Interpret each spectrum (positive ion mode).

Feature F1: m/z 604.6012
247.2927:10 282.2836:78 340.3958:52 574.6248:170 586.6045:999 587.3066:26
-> Likely inorganic or metal-containing ion. Elutes at 24.5 min.

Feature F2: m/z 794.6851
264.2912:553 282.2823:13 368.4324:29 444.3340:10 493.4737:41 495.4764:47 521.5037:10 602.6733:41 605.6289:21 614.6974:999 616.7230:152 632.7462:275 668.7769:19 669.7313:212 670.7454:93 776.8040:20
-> The ion is C48H92NO7+. This scan alone may not settle the call. Much of the strong signal is not assigned to this ion. Elutes at 24.6 min.

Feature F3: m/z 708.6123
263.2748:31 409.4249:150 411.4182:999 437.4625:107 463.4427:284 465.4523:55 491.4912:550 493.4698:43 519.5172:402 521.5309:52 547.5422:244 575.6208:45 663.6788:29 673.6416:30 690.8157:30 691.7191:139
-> The ion is C43H82NO6+. This scan alone may not settle the call. Elutes at 24.7 min.

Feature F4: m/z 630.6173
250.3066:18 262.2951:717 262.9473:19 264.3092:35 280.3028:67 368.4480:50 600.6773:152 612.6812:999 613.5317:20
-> The ion is C42H80NO2+. This scan alone may not settle the call. Much of the strong signal is not assigned to this ion. Elutes at 24.7 min.

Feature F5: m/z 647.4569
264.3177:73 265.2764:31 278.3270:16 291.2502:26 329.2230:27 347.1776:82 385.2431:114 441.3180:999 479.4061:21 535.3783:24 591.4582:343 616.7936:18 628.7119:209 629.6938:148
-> The ion is C42H64O3P+. This scan alone may not settle the call. Elutes at 24.8 min.

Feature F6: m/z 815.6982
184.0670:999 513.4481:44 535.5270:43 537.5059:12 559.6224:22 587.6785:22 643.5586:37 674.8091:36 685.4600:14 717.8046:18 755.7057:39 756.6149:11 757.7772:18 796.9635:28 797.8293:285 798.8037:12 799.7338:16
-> Tentative composition C47H96N2O6P+. Much of the strong signal is not assigned to this ion. Elutes at 24.9 min.

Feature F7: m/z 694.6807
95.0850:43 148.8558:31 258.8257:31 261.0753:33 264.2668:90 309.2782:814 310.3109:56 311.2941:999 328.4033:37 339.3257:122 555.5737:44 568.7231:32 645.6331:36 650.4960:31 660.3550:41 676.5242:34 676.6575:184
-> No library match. Formula candidates: C43H88N3O3+ 0.43. Elutes at 25.0 min.

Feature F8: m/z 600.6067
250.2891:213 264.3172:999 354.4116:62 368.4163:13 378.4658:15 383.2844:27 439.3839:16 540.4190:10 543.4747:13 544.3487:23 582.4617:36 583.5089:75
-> Tentative composition C41H78NO+. This scan alone may not settle the call. Much of the strong signal is not assigned to this ion. Elutes at 25.0 min.

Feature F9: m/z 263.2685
104.9920:30 109.1008:11 123.0803:10 132.1382:999[C7H18NO+] 146.1538:19 245.1521:13 245.2269:14
-> Tentative composition C14H35N2O2+. Elutes at 25.1 min.

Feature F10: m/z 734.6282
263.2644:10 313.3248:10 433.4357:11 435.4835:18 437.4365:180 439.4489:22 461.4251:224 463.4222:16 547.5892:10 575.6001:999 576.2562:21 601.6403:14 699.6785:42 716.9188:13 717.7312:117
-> The ion is C45H84NO6+. This scan alone may not settle the call. Elutes at 25.1 min.

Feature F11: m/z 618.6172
250.2682:137 252.2832:20 264.2819:479 268.3237:19 281.2792:10 282.2970:52 354.3577:19 368.4318:11 558.5112:15 560.3904:16 574.4489:10 583.2335:25 588.6498:122 600.6041:999[C41H78NO+] 601.4749:93
-> Ion C41H80NO2+, likely [M+H-H2O]+ of C41H81NO3; structure open. This scan alone may not settle the call. Elutes at 25.1 min.

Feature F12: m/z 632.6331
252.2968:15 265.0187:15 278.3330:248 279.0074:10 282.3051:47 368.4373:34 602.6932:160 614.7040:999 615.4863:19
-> Tentative composition C42H82NO2+. This scan alone may not settle the call. Much of the strong signal is not assigned to this ion. Elutes at 25.2 min.

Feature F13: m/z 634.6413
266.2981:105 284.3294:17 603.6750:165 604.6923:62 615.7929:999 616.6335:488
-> Likely inorganic or metal-containing ion. Elutes at 25.3 min.

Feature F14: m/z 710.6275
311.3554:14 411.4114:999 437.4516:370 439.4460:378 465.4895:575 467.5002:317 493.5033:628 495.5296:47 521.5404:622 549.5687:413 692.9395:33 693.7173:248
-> The ion is C43H84NO6+. This scan alone may not settle the call. Elutes at 25.3 min.

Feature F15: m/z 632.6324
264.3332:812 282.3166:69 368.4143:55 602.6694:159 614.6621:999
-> The ion is C42H82NO2+. This scan alone may not settle the call. Much of the strong signal is not assigned to this ion. Elutes at 25.4 min.

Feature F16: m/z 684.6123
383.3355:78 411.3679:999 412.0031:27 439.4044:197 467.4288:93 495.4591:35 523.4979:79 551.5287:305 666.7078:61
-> Tentative composition C41H82NO6+. Elutes at 25.4 min.

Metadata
Organism: Homo sapiens
Instrument: LTQ Velos ETD
Sample metadata: clinical group: reference population, no known metabolic disease; material: blood plasma; method: LC-MS/MS lipidomics positive mode
Data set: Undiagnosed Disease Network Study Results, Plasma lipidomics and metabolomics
